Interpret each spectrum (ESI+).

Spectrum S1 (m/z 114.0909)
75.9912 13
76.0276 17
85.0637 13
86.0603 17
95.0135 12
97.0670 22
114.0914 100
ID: The ion is C6H12NO+. A better scan would help confirm this. Retention time: 81 s.

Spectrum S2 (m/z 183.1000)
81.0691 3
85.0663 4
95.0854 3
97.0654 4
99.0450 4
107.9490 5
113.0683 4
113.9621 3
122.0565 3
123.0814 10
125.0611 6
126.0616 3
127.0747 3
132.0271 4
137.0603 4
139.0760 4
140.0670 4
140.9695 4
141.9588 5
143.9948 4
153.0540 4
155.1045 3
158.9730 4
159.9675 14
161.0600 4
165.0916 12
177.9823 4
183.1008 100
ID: Neutral losses: CO to 155.1045. Fragments with one fitting formula: 95.0854 C7H11+, 81.0691 C6H9+. Retention time: 80 s.

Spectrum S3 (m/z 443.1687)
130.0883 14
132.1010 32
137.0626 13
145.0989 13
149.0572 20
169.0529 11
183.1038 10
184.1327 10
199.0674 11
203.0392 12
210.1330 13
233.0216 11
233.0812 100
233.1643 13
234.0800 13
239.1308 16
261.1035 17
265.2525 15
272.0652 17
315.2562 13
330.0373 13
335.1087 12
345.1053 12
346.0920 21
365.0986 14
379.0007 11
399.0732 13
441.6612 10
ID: Ion formula probably C22H28NaO8+. A better scan would help confirm this. Some main peaks are unassigned, so the spectrum may be mixed. Retention time: 76 s.

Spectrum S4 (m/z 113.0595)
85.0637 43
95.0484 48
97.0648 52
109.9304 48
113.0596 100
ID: Ion C6H9O2+, likely [M+H]+ of C6H8O2; structure open. Retention time: 75 s.

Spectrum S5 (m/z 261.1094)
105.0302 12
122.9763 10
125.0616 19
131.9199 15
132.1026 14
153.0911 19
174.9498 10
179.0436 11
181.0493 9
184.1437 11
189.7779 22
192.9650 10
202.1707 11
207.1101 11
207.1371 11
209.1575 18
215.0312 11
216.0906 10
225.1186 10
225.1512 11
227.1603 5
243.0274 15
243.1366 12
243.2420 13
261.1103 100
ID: Ion formula probably C13H18NaO4+. A better scan would help confirm this. Some main peaks are unassigned, so the spectrum may be mixed. Retention time: 90 s.

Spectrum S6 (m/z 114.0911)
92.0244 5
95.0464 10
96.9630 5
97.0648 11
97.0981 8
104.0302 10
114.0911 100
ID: Ion formula probably C6H12NO+. Retention time: 80 s.

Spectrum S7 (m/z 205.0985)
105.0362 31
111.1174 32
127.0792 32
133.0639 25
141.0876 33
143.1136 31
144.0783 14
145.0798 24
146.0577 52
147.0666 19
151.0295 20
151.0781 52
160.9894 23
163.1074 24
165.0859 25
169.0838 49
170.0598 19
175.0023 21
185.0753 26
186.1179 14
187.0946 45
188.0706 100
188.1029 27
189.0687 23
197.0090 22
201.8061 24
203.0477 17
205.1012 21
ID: Ion formula probably C11H13N2O2+. A better scan would help confirm this. Some main peaks are unassigned, so the spectrum may be mixed. Retention time: 70 s.

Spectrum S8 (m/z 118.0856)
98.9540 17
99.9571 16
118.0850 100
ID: Ion formula probably C5H12NO2+. Retention time: 92 s.

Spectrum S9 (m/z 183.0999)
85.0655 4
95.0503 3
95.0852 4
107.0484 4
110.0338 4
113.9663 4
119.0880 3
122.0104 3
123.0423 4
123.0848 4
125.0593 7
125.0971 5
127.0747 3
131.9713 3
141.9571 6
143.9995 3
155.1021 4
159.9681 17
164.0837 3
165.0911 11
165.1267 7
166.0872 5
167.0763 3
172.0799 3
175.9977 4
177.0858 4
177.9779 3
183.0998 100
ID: Ion formula probably C6H11N6O+. A better scan would help confirm this. Retention time: 84 s.

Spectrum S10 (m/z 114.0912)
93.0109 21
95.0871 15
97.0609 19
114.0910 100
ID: Ion formula probably C6H12NO+. Retention time: 71 s.

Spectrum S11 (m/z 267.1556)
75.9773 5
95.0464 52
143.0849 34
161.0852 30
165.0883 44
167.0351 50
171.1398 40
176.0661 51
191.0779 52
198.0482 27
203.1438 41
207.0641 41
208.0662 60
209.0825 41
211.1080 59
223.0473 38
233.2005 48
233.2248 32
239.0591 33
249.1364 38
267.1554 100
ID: Ion formula probably C13H24NaO4+. A better scan would help confirm this. Some main peaks are unassigned, so the spectrum may be mixed. Retention time: 86 s.

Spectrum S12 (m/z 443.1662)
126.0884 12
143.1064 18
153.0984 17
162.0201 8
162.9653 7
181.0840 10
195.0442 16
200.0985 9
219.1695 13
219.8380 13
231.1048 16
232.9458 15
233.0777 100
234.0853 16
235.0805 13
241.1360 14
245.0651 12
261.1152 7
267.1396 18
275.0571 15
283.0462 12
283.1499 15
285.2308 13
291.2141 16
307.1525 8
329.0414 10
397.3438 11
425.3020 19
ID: Ion formula probably C22H28NaO8+. A better scan would help confirm this. Retention time: 73 s.

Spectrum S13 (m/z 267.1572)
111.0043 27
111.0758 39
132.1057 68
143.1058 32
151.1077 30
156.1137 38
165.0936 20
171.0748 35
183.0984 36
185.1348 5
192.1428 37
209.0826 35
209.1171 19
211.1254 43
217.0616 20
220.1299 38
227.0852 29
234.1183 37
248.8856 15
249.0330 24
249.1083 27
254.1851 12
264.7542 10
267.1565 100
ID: Ion formula probably C13H24NaO4+. A better scan would help confirm this. Some main peaks are unassigned, so the spectrum may be mixed. Retention time: 76 s.

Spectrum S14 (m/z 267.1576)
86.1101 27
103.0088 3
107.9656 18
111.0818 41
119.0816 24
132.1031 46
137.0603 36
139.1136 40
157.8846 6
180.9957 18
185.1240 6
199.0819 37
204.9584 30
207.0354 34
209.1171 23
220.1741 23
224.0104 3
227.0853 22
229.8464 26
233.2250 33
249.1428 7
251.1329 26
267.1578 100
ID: Ion formula probably C13H24NaO4+. This spectrum alone may not be enough to confirm it. Some main peaks are unassigned, so the spectrum may be mixed. Retention time: 73 s.

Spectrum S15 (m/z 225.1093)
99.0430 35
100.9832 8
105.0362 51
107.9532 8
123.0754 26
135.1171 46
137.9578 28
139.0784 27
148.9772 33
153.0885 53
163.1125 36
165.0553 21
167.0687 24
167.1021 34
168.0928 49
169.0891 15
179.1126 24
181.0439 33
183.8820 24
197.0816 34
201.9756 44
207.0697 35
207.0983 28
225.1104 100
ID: Ion formula probably C10H18NaO4+. A better scan would help confirm this. Some main peaks are unassigned, so the spectrum may be mixed. Retention time: 73 s.

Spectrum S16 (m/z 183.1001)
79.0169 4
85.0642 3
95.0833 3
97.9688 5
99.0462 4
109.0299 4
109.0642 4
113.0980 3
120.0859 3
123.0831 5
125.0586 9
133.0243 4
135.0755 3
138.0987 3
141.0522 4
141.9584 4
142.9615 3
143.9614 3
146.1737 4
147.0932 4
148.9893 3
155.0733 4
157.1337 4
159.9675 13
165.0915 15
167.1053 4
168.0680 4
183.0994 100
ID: Ion formula probably C6H11N6O+. A better scan would help confirm this. Retention time: 82 s.

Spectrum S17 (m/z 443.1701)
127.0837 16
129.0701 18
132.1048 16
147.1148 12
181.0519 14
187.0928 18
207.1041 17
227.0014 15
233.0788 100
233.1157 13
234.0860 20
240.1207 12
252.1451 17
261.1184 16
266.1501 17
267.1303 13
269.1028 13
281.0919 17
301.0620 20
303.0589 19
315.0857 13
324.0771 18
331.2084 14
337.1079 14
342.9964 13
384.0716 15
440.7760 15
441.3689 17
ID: Ion formula probably C22H28NaO8+. A better scan would help confirm this. Retention time: 70 s.

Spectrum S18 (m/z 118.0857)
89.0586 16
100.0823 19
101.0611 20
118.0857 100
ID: Ion formula probably C5H12NO2+. A better scan would help confirm this. Retention time: 71 s.

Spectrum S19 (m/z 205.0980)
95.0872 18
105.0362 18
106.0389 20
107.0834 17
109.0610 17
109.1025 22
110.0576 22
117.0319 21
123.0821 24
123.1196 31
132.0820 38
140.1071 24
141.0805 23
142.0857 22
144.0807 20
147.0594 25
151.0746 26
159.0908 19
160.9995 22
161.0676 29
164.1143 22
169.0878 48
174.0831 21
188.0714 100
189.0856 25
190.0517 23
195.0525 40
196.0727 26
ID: Ion C11H13N2O2+, likely [M+H]+ of C11H12N2O2; structure open. Some main peaks are unassigned, so the spectrum may be mixed. Retention time: 73 s.

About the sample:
Species: Homo sapiens
Acquired on: maXis
Preparation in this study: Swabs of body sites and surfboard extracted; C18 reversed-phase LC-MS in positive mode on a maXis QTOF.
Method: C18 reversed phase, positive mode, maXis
Material: skin swab: Nose
Study: Surferbiome Ireland
